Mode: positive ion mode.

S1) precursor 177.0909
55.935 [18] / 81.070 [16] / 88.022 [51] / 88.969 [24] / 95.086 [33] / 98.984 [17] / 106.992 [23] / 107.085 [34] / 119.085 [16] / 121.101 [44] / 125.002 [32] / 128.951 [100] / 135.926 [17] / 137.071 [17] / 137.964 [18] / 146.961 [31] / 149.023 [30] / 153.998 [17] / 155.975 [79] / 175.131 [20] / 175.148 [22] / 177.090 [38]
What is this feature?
Tentative composition C11H13O2+. Some main peaks are unassigned, so the spectrum may be mixed. Retention 1406 s.

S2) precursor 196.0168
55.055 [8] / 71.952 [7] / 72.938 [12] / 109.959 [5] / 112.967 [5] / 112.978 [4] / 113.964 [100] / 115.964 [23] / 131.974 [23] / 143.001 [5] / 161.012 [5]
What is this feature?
Reads as inorganic or metal-containing ion. Retention 1404 s.

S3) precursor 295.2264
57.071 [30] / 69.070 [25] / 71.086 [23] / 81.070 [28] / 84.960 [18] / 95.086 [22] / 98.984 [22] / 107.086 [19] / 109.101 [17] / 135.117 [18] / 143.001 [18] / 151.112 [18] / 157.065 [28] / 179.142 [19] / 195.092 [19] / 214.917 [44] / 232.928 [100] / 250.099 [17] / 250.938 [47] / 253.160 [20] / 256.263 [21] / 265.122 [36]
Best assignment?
Likely formula C18H30O3 ([M+H]+, ion C18H31O3+). Some main peaks are unassigned, so the spectrum may be mixed. Retention 1401 s.

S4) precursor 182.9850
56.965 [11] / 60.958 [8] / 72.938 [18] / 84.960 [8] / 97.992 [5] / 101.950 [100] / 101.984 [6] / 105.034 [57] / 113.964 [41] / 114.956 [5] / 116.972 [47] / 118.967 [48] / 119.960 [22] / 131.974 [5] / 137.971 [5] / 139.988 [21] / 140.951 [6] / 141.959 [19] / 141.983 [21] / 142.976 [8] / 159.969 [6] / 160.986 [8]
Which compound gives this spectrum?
Reads as inorganic or metal-containing ion. Retention 1410 s.

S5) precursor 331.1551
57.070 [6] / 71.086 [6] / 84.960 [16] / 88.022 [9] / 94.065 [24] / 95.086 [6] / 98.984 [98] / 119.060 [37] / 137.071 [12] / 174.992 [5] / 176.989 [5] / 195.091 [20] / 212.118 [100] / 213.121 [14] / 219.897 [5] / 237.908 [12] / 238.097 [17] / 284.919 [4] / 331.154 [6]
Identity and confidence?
Tentative composition C20H19N4O+. Class: Benzene and substituted derivatives. Retention 1398 s.
Ranked candidates for C20H18N4O [M+H]+: 1-(N,N'-diphenylcarbamimidoyl)-3-phenylurea, O=C(NC(=Nc1ccccc1)Nc1ccccc1)Nc1ccccc1 (0.34); none of these (0.66)
Peaks: 331.154: C20H19N4O+ precursor; 212.118: C13H14N3+; 195.091: C13H11N2+; 137.071: C7H9N2O+; 119.060: C7H7N2+; 95.086: C7H11+; 94.065: C6H8N+; 71.086: C5H11+; 57.070: C4H9+

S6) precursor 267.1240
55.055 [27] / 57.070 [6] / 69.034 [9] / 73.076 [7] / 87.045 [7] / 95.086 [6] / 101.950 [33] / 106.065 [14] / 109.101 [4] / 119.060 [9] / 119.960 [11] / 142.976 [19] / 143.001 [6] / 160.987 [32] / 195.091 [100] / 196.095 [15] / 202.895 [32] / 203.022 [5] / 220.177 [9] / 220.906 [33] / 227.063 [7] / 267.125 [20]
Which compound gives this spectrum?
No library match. No confident formula. Fragments with one fitting formula: 119.060 C7H7N2+, 106.065 C7H8N+, 95.086 C7H11+, 87.045 C4H7O2+, 73.076 C3H9N2+. Retention 1399 s.

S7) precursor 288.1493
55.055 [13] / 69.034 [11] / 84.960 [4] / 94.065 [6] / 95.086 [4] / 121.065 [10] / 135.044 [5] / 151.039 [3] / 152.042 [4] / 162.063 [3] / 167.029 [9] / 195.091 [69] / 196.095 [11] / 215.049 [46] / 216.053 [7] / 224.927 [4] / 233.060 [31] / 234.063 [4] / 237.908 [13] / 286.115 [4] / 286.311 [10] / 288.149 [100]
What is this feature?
[M+H]+ of C19H17N3; a weak lead is C.I. Basic Red 9, N=C1C=CC(=C(c2ccc(N)cc2)c2ccc(N)cc2)C=C1 or something close to it. Retention 1397 s.

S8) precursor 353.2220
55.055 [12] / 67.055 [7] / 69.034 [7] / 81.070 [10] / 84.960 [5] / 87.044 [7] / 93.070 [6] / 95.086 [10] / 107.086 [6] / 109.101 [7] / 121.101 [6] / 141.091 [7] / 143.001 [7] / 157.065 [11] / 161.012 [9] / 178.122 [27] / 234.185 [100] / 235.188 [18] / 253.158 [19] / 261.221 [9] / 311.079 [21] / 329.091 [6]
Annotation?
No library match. No confident formula. Fragments with one fitting formula: 157.065 C11H9O+, 141.091 C8H13O2+, 121.101 C9H13+, 109.101 C8H13+, 107.086 C8H11+, 95.086 C7H11+, 93.070 C7H9+, 87.044 C4H7O2+, 81.070 C6H9+. Retention 1403 s.

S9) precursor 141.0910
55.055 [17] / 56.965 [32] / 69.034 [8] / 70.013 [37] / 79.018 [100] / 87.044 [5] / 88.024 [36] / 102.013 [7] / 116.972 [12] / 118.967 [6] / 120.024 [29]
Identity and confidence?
Likely formula C8H12O2 ([M+H]+, ion C8H13O2+). Some main peaks are unassigned, so the spectrum may be mixed. Retention 1400 s.

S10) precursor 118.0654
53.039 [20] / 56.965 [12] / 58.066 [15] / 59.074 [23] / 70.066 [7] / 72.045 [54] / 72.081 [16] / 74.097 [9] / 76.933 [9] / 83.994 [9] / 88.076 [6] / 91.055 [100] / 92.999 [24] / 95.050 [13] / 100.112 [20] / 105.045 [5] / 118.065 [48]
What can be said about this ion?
Composition C8H8N+; not identified further. Retention 1400 s.

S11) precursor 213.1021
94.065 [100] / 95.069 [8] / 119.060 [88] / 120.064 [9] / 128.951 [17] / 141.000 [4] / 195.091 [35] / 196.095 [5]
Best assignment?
Likely 1,3-Diphenylurea, O=C(Nc1ccccc1)Nc1ccccc1 (C13H12N2O, [M+H]+). Class: Benzene and substituted derivatives. Retention 1412 s.
Ranked candidates for C13H12N2O [M+H]+: 1,3-Diphenylurea, O=C(Nc1ccccc1)Nc1ccccc1 (0.73); none of these (0.27)
Peaks: 195.091: C13H11N2+ (H2O lost); 119.060: C7H7N2+ (C6H6O lost); 94.065: C6H8N+

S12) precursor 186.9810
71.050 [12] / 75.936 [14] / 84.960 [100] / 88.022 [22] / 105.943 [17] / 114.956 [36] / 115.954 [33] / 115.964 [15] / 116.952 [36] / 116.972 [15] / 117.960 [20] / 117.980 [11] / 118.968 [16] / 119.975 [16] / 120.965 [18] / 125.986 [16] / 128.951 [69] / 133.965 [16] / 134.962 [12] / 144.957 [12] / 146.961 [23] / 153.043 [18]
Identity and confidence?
Reads as inorganic or metal-containing ion. Retention 1404 s.

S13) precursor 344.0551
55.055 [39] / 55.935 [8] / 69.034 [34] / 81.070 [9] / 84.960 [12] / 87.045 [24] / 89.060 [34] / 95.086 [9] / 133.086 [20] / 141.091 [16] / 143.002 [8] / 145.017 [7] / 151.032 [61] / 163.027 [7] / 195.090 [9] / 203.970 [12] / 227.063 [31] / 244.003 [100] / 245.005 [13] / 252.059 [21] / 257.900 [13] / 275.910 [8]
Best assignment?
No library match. No confident formula. Fragments with one fitting formula: 133.086 C6H13O3+, 95.086 C7H11+, 89.060 C4H9O2+, 87.045 C4H7O2+, 81.070 C6H9+, 69.034 C4H5O+. Retention 1399 s.

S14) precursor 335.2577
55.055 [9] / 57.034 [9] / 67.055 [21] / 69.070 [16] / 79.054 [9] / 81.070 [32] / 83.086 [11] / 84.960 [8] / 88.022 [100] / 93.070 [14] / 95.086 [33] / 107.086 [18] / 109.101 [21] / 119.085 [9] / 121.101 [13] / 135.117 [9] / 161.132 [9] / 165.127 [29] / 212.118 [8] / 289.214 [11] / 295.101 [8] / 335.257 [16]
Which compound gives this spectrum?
Composition C21H35O3+; not identified further. Retention 1405 s.
Peaks: 335.257: C21H35O3+ precursor; 165.127: C11H17O+; 161.132: C12H17+; 135.117: C10H15+; 121.101: C9H13+; 119.085: C9H11+; 109.101: C8H13+; 107.086: C8H11+; 95.086: C7H11+; 93.070: C7H9+; 83.086: C6H11+; 81.070: C6H9+; 79.054: C6H7+; 69.070: C5H9+; 67.055: C5H7+; 57.034: C3H5O+; 55.055: C4H7+

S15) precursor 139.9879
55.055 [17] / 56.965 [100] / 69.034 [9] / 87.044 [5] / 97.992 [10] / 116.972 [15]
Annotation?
Reads as inorganic or metal-containing ion. Retention 1398 s.

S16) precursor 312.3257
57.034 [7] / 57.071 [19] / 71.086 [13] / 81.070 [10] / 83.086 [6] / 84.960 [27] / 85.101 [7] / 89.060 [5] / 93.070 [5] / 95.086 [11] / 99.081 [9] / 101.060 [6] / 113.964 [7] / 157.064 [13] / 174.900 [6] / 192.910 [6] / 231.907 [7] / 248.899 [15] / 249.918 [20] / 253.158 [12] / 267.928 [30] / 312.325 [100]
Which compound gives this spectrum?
Tentative composition C20H42NO+. The call may need more than this one scan. Retention 1408 s.

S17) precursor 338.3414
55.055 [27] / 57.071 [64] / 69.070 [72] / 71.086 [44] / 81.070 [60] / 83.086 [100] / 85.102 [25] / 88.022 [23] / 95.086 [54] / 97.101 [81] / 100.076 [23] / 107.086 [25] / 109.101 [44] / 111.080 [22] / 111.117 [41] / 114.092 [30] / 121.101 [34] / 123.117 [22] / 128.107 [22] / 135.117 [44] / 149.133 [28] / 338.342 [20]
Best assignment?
Likely formula C22H43NO ([M+H]+, ion C22H44NO+). Retention 1399 s.
Peaks: 338.342: C22H44NO+ precursor; 149.133: C11H17+; 135.117: C10H15+; 128.107: C7H14NO+; 123.117: C9H15+; 121.101: C9H13+; 114.092: C6H12NO+; 111.117: C8H15+; 111.080: C7H11O+; 109.101: C8H13+; 107.086: C8H11+; 100.076: C5H10NO+; 97.101: C7H13+; 95.086: C7H11+; 85.102: C6H13+; 83.086: C6H11+; 81.070: C6H9+; 71.086: C5H11+; 69.070: C5H9+; 57.071: C4H9+; 55.055: C4H7+

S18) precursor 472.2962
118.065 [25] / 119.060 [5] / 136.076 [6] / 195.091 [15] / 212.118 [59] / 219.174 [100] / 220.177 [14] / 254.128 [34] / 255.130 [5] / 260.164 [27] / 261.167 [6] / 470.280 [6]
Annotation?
Likely formula C30H37N3O2 ([M+H]+, ion C30H38N3O2+). Retention 1410 s.
Ranked candidates for C30H37N3O2 [M+H]+: CC(C)(C)c1cc(CCC(=O)NC(=Nc2ccccc2)Nc2ccccc2)cc(C(C)(C)C)c1O (in silico) (0.19); none of these (0.81)
Peaks: 260.164: C16H22NO2+; 254.128: C15H16N3O+; 219.174: C15H23O+; 212.118: C13H14N3+; 195.091: C13H11N2+; 136.076: C8H10NO+; 119.060: C7H7N2+; 118.065: C8H8N+

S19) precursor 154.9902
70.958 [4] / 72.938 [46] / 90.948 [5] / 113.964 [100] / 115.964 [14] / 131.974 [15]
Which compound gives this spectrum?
Reads as inorganic or metal-containing ion. Retention 1397 s.

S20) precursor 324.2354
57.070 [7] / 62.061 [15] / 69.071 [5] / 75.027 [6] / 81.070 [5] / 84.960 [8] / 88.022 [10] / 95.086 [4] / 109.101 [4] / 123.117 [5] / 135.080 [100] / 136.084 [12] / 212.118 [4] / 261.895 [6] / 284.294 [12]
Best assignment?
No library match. Candidate ion formulas, none certain: C19H34NOS+ 0.60. If right, neutral C19H33NOS, [M+H]+. Assuming C19H34NOS+: main product ions: 135.080 C9H11O+, 123.117 C9H15+, 109.101 C8H13+, 95.086 C7H11+, 88.022 C3H6NS+, 81.070 C6H9+, 75.027 C3H7S+, 69.071 C5H9+, 62.061 C2H8NO+, 57.070 C4H9+. Retention 1397 s.

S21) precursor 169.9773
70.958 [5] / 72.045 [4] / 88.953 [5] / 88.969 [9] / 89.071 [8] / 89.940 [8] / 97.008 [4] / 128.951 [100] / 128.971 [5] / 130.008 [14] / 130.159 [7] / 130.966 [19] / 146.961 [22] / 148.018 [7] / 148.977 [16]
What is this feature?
Reads as inorganic or metal-containing ion. Retention 1401 s.

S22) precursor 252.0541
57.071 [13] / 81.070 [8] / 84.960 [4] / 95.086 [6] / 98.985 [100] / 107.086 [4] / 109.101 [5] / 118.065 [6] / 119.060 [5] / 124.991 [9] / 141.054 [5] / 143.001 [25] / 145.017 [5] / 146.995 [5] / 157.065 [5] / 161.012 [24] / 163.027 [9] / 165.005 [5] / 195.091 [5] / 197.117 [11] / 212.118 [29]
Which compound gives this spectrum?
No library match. No confident formula. Fragments with one fitting formula: 118.065 C8H8N+, 95.086 C7H11+, 81.070 C6H9+. Retention 1397 s.

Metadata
Sample origin: Nelumbo nucifera
Instrument: Q Exactive
Study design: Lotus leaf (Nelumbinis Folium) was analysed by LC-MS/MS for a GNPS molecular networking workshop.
Sample metadata: material: leaf; method: Q Exactive
Project: Workshop molecular network
